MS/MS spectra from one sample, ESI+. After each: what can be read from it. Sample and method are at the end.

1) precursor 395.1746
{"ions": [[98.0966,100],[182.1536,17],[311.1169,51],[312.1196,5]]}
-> Low-mass fragments fit 98.0966 C6H12N+. Retention time: 3.5 min.

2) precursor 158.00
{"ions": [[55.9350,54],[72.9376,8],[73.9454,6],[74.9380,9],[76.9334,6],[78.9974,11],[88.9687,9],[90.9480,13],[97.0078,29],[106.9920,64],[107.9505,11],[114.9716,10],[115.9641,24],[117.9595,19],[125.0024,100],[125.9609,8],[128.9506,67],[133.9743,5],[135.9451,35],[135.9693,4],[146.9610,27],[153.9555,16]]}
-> Likely inorganic or metal-containing ion. Confidence 0.80. Retention time: 3.5 min.

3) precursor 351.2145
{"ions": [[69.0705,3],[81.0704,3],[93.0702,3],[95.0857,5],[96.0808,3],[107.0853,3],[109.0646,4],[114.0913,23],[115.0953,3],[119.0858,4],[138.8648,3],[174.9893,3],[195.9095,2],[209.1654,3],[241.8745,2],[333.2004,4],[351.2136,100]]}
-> Low-mass fragments fit 119.0858 C9H11+, 107.0853 C8H11+, 95.0857 C7H11+, 93.0702 C7H9+, 81.0704 C6H9+. Retention time: 3.5 min.

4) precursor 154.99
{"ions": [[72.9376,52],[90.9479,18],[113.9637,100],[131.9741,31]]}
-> Likely inorganic or metal-containing ion. Confidence 0.80. Retention time: 3.5 min.

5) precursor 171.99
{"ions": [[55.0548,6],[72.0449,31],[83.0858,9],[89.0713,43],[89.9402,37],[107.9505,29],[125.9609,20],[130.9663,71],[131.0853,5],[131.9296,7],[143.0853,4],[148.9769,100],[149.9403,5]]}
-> Likely inorganic or metal-containing ion. Confidence 0.80. Retention time: 3.5 min.

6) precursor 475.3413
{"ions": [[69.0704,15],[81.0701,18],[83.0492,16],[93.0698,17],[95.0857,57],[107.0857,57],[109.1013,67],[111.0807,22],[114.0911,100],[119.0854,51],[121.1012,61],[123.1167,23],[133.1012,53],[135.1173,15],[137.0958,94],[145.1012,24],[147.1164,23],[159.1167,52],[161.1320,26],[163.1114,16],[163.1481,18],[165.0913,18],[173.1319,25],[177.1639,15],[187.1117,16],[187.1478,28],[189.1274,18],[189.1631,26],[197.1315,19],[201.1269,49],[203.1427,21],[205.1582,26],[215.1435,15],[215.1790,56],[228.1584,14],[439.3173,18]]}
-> Low-mass fragments fit 161.1320 C12H17+, 119.0854 C9H11+, 109.1013 C8H13+, 107.0857 C8H11+, 95.0857 C7H11+. Retention time: 3.5 min.

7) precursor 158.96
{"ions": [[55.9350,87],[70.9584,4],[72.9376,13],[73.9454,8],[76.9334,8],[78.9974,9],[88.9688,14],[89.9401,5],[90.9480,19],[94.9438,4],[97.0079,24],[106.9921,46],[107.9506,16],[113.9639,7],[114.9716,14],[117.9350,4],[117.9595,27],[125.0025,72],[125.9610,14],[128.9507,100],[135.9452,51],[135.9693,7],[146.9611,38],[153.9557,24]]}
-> Likely inorganic or metal-containing ion. Confidence 0.80. Retention time: 3.5 min.

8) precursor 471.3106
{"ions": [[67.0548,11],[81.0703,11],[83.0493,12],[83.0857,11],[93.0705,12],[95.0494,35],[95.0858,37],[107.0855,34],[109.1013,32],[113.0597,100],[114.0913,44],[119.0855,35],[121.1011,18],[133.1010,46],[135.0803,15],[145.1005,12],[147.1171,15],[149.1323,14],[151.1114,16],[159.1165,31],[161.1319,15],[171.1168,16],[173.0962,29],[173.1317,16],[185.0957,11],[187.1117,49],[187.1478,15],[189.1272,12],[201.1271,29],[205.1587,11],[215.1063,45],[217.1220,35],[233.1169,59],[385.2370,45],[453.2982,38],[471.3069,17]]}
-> Low-mass fragments fit 171.1168 C13H15+, 119.0855 C9H11+, 109.1013 C8H13+, 107.0855 C8H11+, 95.0858 C7H11+. Retention time: 3.5 min.

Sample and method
Organism: Euphorbiaceae
Mass spectrometer: Q-Exactive Plus
Preparation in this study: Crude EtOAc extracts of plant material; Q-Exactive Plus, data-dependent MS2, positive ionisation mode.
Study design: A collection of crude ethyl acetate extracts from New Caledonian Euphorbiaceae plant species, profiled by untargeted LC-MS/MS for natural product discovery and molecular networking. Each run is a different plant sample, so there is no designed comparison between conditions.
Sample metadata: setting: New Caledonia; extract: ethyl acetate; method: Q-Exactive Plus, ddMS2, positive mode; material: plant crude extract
Study: New Caledonian Euphorbiaceae part1
